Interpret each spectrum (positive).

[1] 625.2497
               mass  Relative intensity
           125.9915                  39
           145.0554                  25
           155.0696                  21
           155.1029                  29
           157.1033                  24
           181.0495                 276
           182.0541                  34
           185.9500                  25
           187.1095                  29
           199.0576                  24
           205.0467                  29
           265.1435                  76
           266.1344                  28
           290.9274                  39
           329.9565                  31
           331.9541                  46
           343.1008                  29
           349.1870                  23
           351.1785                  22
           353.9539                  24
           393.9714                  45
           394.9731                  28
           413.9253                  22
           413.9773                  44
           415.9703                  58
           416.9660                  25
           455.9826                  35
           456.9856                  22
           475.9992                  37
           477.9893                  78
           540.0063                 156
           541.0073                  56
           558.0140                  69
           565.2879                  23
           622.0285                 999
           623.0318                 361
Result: Ion formula probably C30H41O14+. Some main peaks are unassigned, so the spectrum may be mixed. Eluted at 3.3 min.

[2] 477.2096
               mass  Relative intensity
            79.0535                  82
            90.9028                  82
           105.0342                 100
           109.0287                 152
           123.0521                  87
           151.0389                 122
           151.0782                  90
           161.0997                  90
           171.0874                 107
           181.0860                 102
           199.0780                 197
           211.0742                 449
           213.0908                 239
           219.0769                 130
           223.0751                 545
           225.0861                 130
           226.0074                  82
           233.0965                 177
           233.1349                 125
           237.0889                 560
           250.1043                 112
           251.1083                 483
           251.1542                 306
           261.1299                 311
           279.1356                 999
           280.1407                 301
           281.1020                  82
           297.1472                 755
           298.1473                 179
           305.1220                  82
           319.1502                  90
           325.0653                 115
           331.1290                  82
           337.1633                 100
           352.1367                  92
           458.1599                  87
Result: Ion formula probably C25H33O9+. A better scan would help confirm this. Eluted at 3.3 min.

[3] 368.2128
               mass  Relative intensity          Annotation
            87.9631                  92
           110.0710                  92           C5H8N3+
           119.0878                 134
           123.0411                  87
           132.0951                 103
           144.9911                  87
           147.0795                  87
           147.1182                  84          C8H16FO+
           149.1371                  84
           152.0993                 123         C10H13F+•
           161.1402                 114
           165.0925                  87
           167.0698                 162
           187.0779                 190
           202.1048                  84
           216.0864                  92
           227.0295                  89
           233.0612                  87
           233.0825                  95
           233.1140                 207
           244.0504                  84
           249.1447                 120
           251.1247                 999
           252.0671                  87
           252.1287                 254
           265.1398                 100          C19H18F+
           274.2232                  98
           279.1606                 131        C19H21NO+•
           291.1572                 131
           293.1313                 179       C18H16FN3+•
           307.1490                 123 C21H20FO+ (loss of CH7N3)
           309.1657                 198 C21H22FO+ (loss of CH5N3)
           336.1122                  92
           349.1994                 413
           350.1993                 204
           368.2098                 232 C22H27FN3O+ precursor
Result: Ion formula probably C22H27FN3O+. Confidence 0.56. Eluted at 3.3 min.
Structure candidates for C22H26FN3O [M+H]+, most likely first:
  5f-cumyl-pinaca, CC(C)(NC(=O)c1nn(CCCCCF)c2ccccc12)c1ccccc1: 0.32
  5F-CUMYL-P7AICA, CC(C)(NC(=O)c1cn(CCCCCF)c2ncccc12)c1ccccc1: 0.08
  not listed: 0.60

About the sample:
Organism or sample type: Homo sapiens
Mass spectrometer: maXis
Study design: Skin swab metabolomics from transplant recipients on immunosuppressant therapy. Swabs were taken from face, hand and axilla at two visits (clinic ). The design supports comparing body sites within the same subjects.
Side: Left
Method: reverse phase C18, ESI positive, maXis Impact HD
Clinical group: transplant recipients, chronic illness
Material: face skin swab
Time: clinic visit
Treatment: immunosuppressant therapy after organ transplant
Extract: methanol 100%
Project: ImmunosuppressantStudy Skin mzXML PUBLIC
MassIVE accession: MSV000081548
